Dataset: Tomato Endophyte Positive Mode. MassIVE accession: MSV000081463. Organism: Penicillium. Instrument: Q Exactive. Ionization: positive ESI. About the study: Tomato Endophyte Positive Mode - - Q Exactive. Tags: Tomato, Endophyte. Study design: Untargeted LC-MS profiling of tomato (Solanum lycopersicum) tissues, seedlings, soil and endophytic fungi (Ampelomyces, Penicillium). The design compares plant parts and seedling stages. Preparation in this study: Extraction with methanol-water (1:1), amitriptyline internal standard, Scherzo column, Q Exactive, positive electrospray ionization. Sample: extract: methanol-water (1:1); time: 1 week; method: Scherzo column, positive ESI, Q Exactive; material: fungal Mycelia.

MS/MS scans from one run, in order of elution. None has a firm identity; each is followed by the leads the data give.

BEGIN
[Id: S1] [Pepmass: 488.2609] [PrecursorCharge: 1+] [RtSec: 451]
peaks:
x=70.065 y=100 = C4H8N+, x=72.081 y=16 = C4H10N+, x=84.081 y=24 = C5H10N+,
x=86.097 y=57 = C5H12N+, x=98.060 y=14 = C5H8NO+, x=116.071 y=28 = C5H10NO2+,
x=129.102 y=20 = C6H13N2O+, x=164.107 y=38 = C10H14NO+, x=194.118 y=44 = C11H16NO2+,
x=212.128 y=56 = C11H18NO3+, x=213.124 y=55 = C10H17N2O3+, x=230.139 y=100 = C11H20NO4+,
x=261.160 y=45 = C15H21N2O2+, x=291.170 y=27 = C16H23N2O3+, x=309.180 y=51 = C16H25N2O4+,
x=404.218 y=80 = C21H30N3O5+ (CH8O4 lost), x=434.229 y=34 = C22H32N3O6+ (3 H2O lost), x=452.239 y=69 = C22H34N3O7+ (2 H2O lost)
END
Ion C22H38N3O9+, likely [M+H]+ of C22H37N3O9; structure open. (p = 0.83).
Candidates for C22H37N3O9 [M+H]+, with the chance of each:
  0.09 CC(C)CC(NCC(=O)C(O)C(O)C(O)CO)C(=O)N1CCCC1C(=O)N1CCCC1C(=O)O (in silico)
  0.05 CCC(C)C(NCC(=O)C(O)C(O)C(O)CO)C(=O)N1CCCC1C(=O)N1CCCC1C(=O)O (in silico)
  0.86 not listed

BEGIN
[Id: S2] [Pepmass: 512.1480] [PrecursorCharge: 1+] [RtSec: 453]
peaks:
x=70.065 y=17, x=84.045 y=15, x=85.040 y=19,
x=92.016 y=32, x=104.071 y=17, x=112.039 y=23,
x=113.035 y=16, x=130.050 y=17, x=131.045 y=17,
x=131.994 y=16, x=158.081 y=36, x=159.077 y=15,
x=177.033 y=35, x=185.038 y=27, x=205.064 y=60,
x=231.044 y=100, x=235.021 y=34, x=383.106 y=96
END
Precursor loses C5H7NO3 to 383.106. Small ions: 159.077 C6H11N2O3+, 158.081 C7H12NO3+, 130.050 C5H8NO3+, 113.035 C4H5N2O2+, 112.039 C5H6NO2+, 104.071 C4H10NO2+, 85.040 C3H5N2O+, 84.045 C4H6NO+, 70.065 C4H8N+. Possible markers: 84.045 (glutamate or glutamine fragment), 70.065 (proline immonium).

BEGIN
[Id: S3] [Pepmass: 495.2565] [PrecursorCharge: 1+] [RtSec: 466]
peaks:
x=70.065 y=53 = C4H8N+, x=72.081 y=13 = C4H10N+, x=84.045 y=6 = C4H6NO+,
x=84.081 y=15 = C5H10N+, x=86.097 y=28 = C5H12N+, x=110.071 y=13 = C5H8N3+,
x=112.087 y=7 = C5H10N3+, x=116.071 y=7 = C5H10NO2+, x=120.081 y=11 = C8H10N+,
x=129.103 y=11 = C6H13N2O+, x=136.076 y=100 = C8H10NO+, x=144.102 y=12 = C7H14NO2+,
x=158.093 y=5 = C6H12N3O2+, x=186.124 y=26 = C8H16N3O2+, x=206.093 y=7 = C10H12N3O2+,
x=349.189 y=9, x=477.248 y=6, x=495.256 y=93 = C22H35N6O7+ (precursor)
END
Tentative composition C22H35N6O7+. (p = 0.55)

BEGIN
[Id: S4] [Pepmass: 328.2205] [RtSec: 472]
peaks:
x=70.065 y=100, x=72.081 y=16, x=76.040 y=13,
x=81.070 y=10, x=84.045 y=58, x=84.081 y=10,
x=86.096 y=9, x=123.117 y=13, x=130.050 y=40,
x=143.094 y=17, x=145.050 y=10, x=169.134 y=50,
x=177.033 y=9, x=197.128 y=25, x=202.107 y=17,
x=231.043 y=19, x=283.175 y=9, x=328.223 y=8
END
Small ions: 123.117 C9H15+, 86.096 C5H12N+, 84.081 C5H10N+, 84.045 C4H6NO+, 81.070 C6H9+, 76.040 C2H6NO2+, 72.081 C4H10N+, 70.065 C4H8N+. Possible markers: 84.045 (glutamate or glutamine fragment), 70.065 (proline immonium).

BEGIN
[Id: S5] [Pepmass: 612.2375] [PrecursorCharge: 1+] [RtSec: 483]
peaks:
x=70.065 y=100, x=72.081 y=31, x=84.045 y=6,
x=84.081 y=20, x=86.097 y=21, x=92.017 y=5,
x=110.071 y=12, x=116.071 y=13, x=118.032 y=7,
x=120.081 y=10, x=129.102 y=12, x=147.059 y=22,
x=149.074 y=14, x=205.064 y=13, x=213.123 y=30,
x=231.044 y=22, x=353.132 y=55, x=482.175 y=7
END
Small ions: 129.102 C6H13N2O+, 120.081 C8H10N+, 116.071 C5H10NO2+, 110.071 C5H8N3+, 86.097 C5H12N+, 84.081 C5H10N+, 84.045 C4H6NO+, 72.081 C4H10N+, 70.065 C4H8N+. Possible markers: 86.097 (leucine or isoleucine immonium), 84.081 (lysine or pipecolate immonium), 70.065 (proline immonium). Tentative formulas, best first: C31H38N3O8S+, score 0.35.

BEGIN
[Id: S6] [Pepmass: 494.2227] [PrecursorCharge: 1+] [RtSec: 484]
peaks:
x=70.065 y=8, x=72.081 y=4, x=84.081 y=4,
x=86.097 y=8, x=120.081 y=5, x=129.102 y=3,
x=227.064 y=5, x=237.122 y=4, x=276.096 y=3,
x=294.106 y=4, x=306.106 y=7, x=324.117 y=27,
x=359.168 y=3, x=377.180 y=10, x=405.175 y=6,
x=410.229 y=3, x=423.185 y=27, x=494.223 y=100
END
Small ions: 129.102 C6H13N2O+, 120.081 C8H10N+, 86.097 C5H12N+, 84.081 C5H10N+, 72.081 C4H10N+, 70.065 C4H8N+. Possible markers: 120.081 (phenylalanine immonium), 86.097 (leucine or isoleucine immonium), 70.065 (proline immonium).

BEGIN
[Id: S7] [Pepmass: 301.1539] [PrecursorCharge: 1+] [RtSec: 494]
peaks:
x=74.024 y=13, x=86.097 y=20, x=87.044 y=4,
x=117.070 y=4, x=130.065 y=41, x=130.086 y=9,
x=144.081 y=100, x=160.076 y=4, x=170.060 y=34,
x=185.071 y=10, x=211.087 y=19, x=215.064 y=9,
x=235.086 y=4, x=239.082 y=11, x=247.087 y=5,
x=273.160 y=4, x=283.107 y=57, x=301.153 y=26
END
Small ions: 144.081 C10H10N+, 130.086 C6H12NO2+, 130.065 C9H8N+, 86.097 C5H12N+, 74.024 C2H4NO2+. Possible markers: 130.065 (indole methylene), 86.097 (leucine or isoleucine immonium).

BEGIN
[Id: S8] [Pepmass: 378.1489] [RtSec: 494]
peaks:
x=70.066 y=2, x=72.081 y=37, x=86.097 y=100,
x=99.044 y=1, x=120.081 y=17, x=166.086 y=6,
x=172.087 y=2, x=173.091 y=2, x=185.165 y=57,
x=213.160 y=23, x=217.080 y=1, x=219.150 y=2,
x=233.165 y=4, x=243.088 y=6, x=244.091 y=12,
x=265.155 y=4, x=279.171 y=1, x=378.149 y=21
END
[M+H]+ of C17H20N4O6, probably Riboflavin, Cc1cc2nc3c(=O)[nH]c(=O)nc-3n(CC(O)C(O)C(O)CO)c2cc1C. Class: Pteridines and derivatives. What was isolated is the M+1 isotope of that ion. (p = 0.87)

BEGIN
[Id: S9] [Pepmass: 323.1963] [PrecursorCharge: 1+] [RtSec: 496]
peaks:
x=70.065 y=32 = C4H8N+, x=81.070 y=8 = C6H9+, x=84.045 y=14 = C4H6NO+,
x=84.081 y=24 = C5H10N+, x=86.097 y=100 = C5H12N+, x=106.065 y=9 = C7H8N+,
x=119.049 y=8 = C8H7O+, x=120.081 y=46 = C8H10N+, x=123.117 y=8 = C9H15+,
x=136.076 y=91 = C8H10NO+, x=151.075 y=17 = C9H11O2+, x=160.043 y=9,
x=193.086 y=35 = C11H13O3+, x=202.107 y=7 = C9H16NO4+, x=210.113 y=89 = C11H16NO3+,
x=231.113 y=14, x=249.054 y=8, x=295.059 y=7
END
Ion C17H27N2O4+, likely [M+H]+ of C17H26N2O4; structure open. Class: Carboxylic acids and derivatives. (p = 0.86)

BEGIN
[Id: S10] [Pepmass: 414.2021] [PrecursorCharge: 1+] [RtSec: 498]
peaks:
x=70.065 y=10 = C4H8N+, x=72.081 y=4, x=74.060 y=12 = C3H8NO+,
x=84.081 y=6 = C5H10N+, x=86.097 y=13 = C5H12N+, x=120.081 y=100 = C8H10N+,
x=136.076 y=10 = C8H10NO+, x=158.096 y=5 = C11H12N+, x=159.092 y=4 = C10H11N2+,
x=166.086 y=15 = C9H12NO2+, x=176.107 y=47 = C11H14NO+, x=180.102 y=4 = C10H14NO2+,
x=186.091 y=7 = C12H12NO+, x=221.129 y=46 = C12H17N2O2+, x=231.113 y=4 = C13H15N2O2+,
x=249.123 y=22 = C13H17N2O3+, x=267.134 y=13 = C13H19N2O4+, x=396.192 y=4 = C22H26N3O4+ (H2O lost)
END
Likely Phe-Thr-Phe, CC(O)C(NC(=O)C(N)Cc1ccccc1)C(=O)NC(Cc1ccccc1)C(=O)O or a close isomer (C22H27N3O5, [M+H]+). Class: Polypeptides. (p = 0.72).
Candidates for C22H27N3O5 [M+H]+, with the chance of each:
  0.72 Phe-Thr-Phe, CC(O)C(NC(=O)C(N)Cc1ccccc1)C(=O)NC(Cc1ccccc1)C(=O)O
  0.28 not listed

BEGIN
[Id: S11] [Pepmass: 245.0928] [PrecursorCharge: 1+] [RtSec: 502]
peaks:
x=86.097 y=16, x=91.054 y=9 = C7H7+, x=97.040 y=5 = C4H5N2O+,
x=130.065 y=6 = C9H8N+, x=132.081 y=21 = C9H10N+, x=144.081 y=8 = C10H10N+,
x=156.081 y=4, x=157.076 y=5 = C10H9N2+ (C3H4O3 lost), x=159.092 y=59 = C10H11N2+ (C3H2O3 lost),
x=160.076 y=5 = C10H10NO+ (C3H3NO2 lost), x=166.069 y=4, x=175.087 y=5 = C10H11N2O+ (C3H2O2 lost),
x=184.076 y=11 = C12H10NO+ (CH3NO2 lost), x=185.071 y=26 = C11H9N2O+ (C2H4O2 lost), x=200.071 y=6 = C12H10NO2+ (CH3NO lost),
x=201.102 y=7 = C12H13N2O+ (CO2 lost), x=227.085 y=100, x=245.093 y=26 = C13H13N2O3+ (precursor)
END
Ion formula C13H13N2O3+; adduct and structure open. (p = 1.00).
Candidates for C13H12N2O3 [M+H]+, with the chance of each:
  0.10 O=C(O)CC(=O)NC=Cc1c[nH]c2ccccc12 (in silico)
  0.08 4-(1H-indol-3-yl)-2-oxopyrrolidine-3-carboxylic acid, O=C(O)C1C(=O)NCC1c1c[nH]c2ccccc12
  0.82 not listed

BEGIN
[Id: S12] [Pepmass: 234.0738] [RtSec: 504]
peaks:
x=74.060 y=2 = C3H8NO+, x=83.086 y=1 = C6H11+, x=84.081 y=2 = C5H10N+,
x=86.097 y=6, x=88.022 y=2, x=112.972 y=2,
x=120.081 y=3 = C8H10N+, x=121.084 y=2, x=130.050 y=2 = C5H8NO3+,
x=130.065 y=2 = C9H8N+, x=136.063 y=6, x=142.123 y=2,
x=176.886 y=2, x=190.048 y=7 = C8H9NNaO3+ (C2H4O lost), x=192.052 y=2,
x=216.064 y=23 = C10H11NNaO3+ (H2O lost), x=216.123 y=3, x=234.075 y=100 = C10H13NNaO4+ (precursor)
END
Tentative composition C10H13NNaO4+. (p = 0.81)

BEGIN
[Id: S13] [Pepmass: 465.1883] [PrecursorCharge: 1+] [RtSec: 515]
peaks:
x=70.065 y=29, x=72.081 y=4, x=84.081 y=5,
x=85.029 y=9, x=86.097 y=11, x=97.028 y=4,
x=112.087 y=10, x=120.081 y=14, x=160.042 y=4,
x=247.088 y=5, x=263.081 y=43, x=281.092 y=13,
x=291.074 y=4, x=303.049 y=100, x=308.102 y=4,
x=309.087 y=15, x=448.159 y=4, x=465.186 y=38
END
Small ions: 120.081 C8H10N+, 112.087 C5H10N3+, 86.097 C5H12N+, 85.029 C4H5O2+, 70.065 C4H8N+. Possible markers: 70.065 (proline immonium).

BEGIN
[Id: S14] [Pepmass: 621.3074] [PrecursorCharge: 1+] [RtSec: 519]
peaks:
x=70.065 y=7 = C4H8N+, x=86.097 y=9 = C5H12N+, x=120.081 y=4 = C8H10N+,
x=160.043 y=5, x=163.039 y=5 = C9H7O3+, x=237.007 y=15,
x=248.992 y=4, x=255.017 y=9, x=273.028 y=6,
x=411.025 y=4, x=423.009 y=5, x=433.240 y=7 = C29H29N4+,
x=445.199 y=5 = C26H27N3O4+•, x=460.226 y=8 = C32H30NO2+, x=461.232 y=8 = C29H33O5+,
x=533.253 y=6, x=561.286 y=42 = C35H37N4O3+ (C2H4O2 lost), x=621.308 y=100 = C37H41N4O5+ (precursor)
END
Tentative composition C37H41N4O5+. This scan alone may not settle the call. (p = 0.78).
Candidates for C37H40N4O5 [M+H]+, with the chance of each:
  0.14 C=Cc1c(C)c2cc3nc(c4c5[nH]c(cc6nc(cc1[nH]2)C(C)=C6CC)c(C)c5C(=C)C4(O)C(=O)OC)C(CCC(=O)OCC)C3
  0.86 not listed

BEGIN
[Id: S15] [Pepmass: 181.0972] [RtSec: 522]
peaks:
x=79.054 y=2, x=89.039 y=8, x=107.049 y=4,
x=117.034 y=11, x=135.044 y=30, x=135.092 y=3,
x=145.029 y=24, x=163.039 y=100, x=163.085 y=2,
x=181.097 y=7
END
Ion formula C9H13N2O2+; adduct and structure open. This scan alone may not settle the call. Some main peaks are unassigned, so the spectrum may be mixed.

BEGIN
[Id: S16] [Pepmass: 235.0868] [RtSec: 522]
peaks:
x=86.060 y=7, x=91.054 y=3 = C7H7+, x=105.034 y=1 = C7H5O+,
x=118.086 y=3, x=120.081 y=1, x=147.092 y=4,
x=161.108 y=7, x=165.103 y=1, x=176.107 y=1,
x=179.106 y=2, x=188.925 y=1, x=189.104 y=1,
x=206.084 y=17 = C14H10N2+•, x=207.092 y=19 = C14H11N2+ (CO lost), x=207.113 y=4,
x=211.941 y=1, x=217.098 y=3, x=235.087 y=100 = C15H11N2O+ (precursor)
END
Tentative composition C15H11N2O+. (p = 0.80)

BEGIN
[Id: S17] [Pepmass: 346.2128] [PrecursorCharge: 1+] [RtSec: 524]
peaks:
x=86.097 y=12 = C5H12N+, x=102.055 y=8 = C4H8NO2+, x=112.100 y=3,
x=130.065 y=7 = C9H8N+, x=132.081 y=36 = C9H10N+, x=141.102 y=3,
x=142.065 y=3, x=144.081 y=27 = C10H10N+, x=158.118 y=12 = C8H16NO2+,
x=159.092 y=100 = C10H11N2+, x=160.076 y=4 = C10H10NO+, x=160.133 y=7 = C8H18NO2+,
x=170.060 y=42 = C11H8NO+, x=216.103 y=5 = C13H14NO2+, x=233.128 y=3,
x=255.149 y=5 = C16H19N2O+ (C3H9NO2 lost), x=329.186 y=36 = C19H25N2O3+ (NH3 lost), x=346.211 y=3 = C19H28N3O3+ (precursor)
END
Likely CCOC(=O)C(CC(C)C)NC(=O)C(N)Cc1c[nH]c2ccccc12 or a close isomer (C19H27N3O3, [M+H]+). Class: Carboxylic acids and derivatives. (p = 0.70).
Candidates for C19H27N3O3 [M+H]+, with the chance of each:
  0.70 CCOC(=O)C(CC(C)C)NC(=O)C(N)Cc1c[nH]c2ccccc12
  0.30 not listed

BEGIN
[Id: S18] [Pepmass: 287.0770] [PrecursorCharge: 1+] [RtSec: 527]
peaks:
x=70.065 y=1, x=81.070 y=1, x=86.096 y=1,
x=133.076 y=1, x=170.071 y=26 = C10H8N3+, x=171.079 y=1,
x=188.082 y=4 = C10H10N3O+ (C3HNO3 lost), x=214.061 y=2 = C11H8N3O2+ (C2H3NO2 lost), x=216.077 y=10 = C11H10N3O2+ (C2HNO2 lost),
x=232.072 y=4 = C11H10N3O3+ (C2HNO lost), x=234.087 y=1, x=241.072 y=8 = C12H9N4O2+ (CH2O2 lost),
x=242.056 y=5 = C12H8N3O3+ (CH3NO lost), x=242.080 y=8 = C12H10N4O2+•, x=259.083 y=7 = C12H11N4O3+ (CO lost),
x=260.066 y=21 = C12H10N3O4+ (HCN lost), x=262.083 y=2, x=287.077 y=100 = C13H11N4O4+ (precursor)
END
Tentative composition C13H11N4O4+. Class: Pteridines and derivatives. (p = 0.59)

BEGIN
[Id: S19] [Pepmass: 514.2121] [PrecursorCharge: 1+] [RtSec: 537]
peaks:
x=106.065 y=100 = C7H8N+, x=107.069 y=6, x=114.037 y=13 = C5H8NS+,
x=118.065 y=5 = C8H8N+, x=128.053 y=17 = C6H10NS+, x=146.060 y=6 = C9H8NO+,
x=147.092 y=7 = C9H11N2+, x=160.043 y=25 = C6H10NO2S+, x=162.038 y=10 = C9H8NS+,
x=163.087 y=5 = C9H11N2O+, x=174.058 y=31 = C7H12NO2S+, x=175.087 y=8 = C10H11N2O+,
x=191.084 y=16 = C7H15N2O2S+, x=279.114 y=6, x=307.110 y=9,
x=324.137 y=28 = C15H22N3O3S+, x=381.159 y=6 = C17H25N4O4S+, x=514.212 y=11 = C25H32N5O5S+ (precursor)
END
Ion C25H32N5O5S+, likely [M+H]+ of C25H31N5O5S; structure open. (p = 0.90).
Candidates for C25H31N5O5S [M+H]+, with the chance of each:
  0.11 CC1(C)SC(CNC(=O)C(NC(=O)CNC(=O)C(N)c2ccccc2)c2ccccc2)NC1C(=O)O (in silico)
  0.89 not listed

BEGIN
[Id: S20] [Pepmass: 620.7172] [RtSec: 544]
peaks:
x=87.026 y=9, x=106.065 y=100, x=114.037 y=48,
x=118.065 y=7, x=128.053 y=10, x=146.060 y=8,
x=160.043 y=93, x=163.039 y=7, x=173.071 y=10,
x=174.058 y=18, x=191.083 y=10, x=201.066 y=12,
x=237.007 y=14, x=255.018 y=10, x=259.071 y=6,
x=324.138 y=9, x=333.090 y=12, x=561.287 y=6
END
Small ions: 118.065 C8H8N+, 106.065 C7H8N+.

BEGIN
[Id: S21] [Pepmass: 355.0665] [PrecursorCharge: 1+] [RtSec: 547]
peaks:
x=79.054 y=2, x=81.070 y=2, x=87.026 y=2,
x=88.076 y=2, x=89.038 y=4, x=106.065 y=4,
x=107.049 y=1, x=114.037 y=6, x=117.034 y=6 = C8H5O+,
x=135.044 y=14 = C8H7O2+, x=145.029 y=13 = C9H5O2+, x=160.043 y=10,
x=163.039 y=100 = C9H7O3+, x=355.065 y=3 = C15H15O10+ (precursor)
END
Ion C15H15O10+, likely [M+H]+ of C15H14O10; structure open. (p = 0.71).
Candidates, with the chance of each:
  0.08 O=C(C=Cc1ccc(O)c(O)c1)OC1C(O)C(=O)OC1C(O)C(=O)O as [M+H]+
  0.06 2-O-caffeoylglucaric acid, O=C(C=Cc1ccc(O)c(O)c1)OC(C(=O)O)C(O)C(O)C(O)C(=O)O as [M+H-H2O]+
  0.05 2-caffeoylisocitric acid, O=C(O)CC(C(=O)O)C(OC(=O)C=Cc1ccc(O)c(O)c1)C(=O)O as [M+H]+
  0.04 O=C(O)CC(CC(=O)O)(OC(=O)C=Cc1ccc(O)c(O)c1)C(=O)O as [M+H]+
  0.77 not listed

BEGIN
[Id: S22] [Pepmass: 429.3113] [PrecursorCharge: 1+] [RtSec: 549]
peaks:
x=122.073 y=1, x=150.091 y=100 = C9H12NO+, x=160.043 y=2,
x=161.071 y=5 = C9H9N2O+, x=175.087 y=2, x=176.095 y=2,
x=189.102 y=1, x=219.186 y=2, x=220.170 y=4,
x=231.186 y=3, x=237.007 y=1, x=245.165 y=3,
x=247.181 y=26 = C15H23N2O+, x=254.980 y=1, x=255.017 y=2,
x=273.027 y=2, x=414.289 y=1, x=429.312 y=20 = C26H41N2O3+ (precursor)
END
Tentative composition C26H41N2O3+. (p = 0.87)

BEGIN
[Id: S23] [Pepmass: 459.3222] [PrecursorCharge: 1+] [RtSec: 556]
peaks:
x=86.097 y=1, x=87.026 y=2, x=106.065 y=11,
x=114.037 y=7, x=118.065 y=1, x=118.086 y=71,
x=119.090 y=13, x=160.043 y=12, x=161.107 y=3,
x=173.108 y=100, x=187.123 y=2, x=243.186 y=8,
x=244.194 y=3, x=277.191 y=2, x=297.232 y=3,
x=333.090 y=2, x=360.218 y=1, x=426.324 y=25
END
Tentative formulas, best first: C27H43N2O4+, score 0.76. If right, neutral C27H42N2O4, [M+H]+. If C27H43N2O4+: fragments: 243.186 C16H23N2+, 173.108 C11H13N2+, 118.086 C5H12NO2+, 106.065 C7H8N+.

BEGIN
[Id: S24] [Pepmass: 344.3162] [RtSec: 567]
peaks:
x=70.065 y=7 = C4H8N+, x=81.070 y=17 = C6H9+, x=83.086 y=11 = C6H11+,
x=95.086 y=24 = C7H11+, x=97.101 y=10 = C7H13+, x=109.101 y=16 = C8H13+,
x=117.034 y=10, x=123.117 y=7 = C9H15+, x=145.029 y=46,
x=151.076 y=6, x=177.055 y=99, x=264.268 y=10 = C18H34N+ (C2H8O3 lost),
x=280.300 y=7 = C19H38N+ (CH2O2 + H2O lost), x=290.284 y=8 = C20H36N+ (3 H2O lost), x=291.268 y=7 = C20H35O+ (2 H2O + NH3 lost),
x=308.294 y=80 = C20H38NO+ (2 H2O lost), x=326.305 y=73 = C20H40NO2+ (H2O lost), x=344.316 y=100 = C20H42NO3+ (precursor)
END
Ion C20H42NO3+, likely [M+H]+ of C20H41NO3; structure open. (p = 0.82)

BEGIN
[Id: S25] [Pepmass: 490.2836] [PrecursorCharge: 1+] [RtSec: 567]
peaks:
x=81.070 y=70 = C6H9+, x=93.070 y=44 = C7H9+, x=95.086 y=66 = C7H11+,
x=107.086 y=33 = C8H11+, x=109.101 y=37 = C8H13+, x=121.101 y=45 = C9H13+,
x=310.310 y=75 = C20H40NO+, x=311.203 y=72 = C18H31O2S+, x=352.321 y=61 = C22H42NO2+,
x=394.332 y=44 = C24H44NO3+ (O4S lost), x=406.241 y=39 = C23H36NO3S+ (CH8O4 lost), x=436.343 y=33,
x=444.351 y=37, x=445.353 y=28, x=454.262 y=40 = C24H40NO5S+ (2 H2O lost),
x=454.353 y=100, x=472.273 y=89 = C24H42NO6S+ (H2O lost), x=472.364 y=93
END
Tentative composition C24H44NO7S+. (p = 0.65)
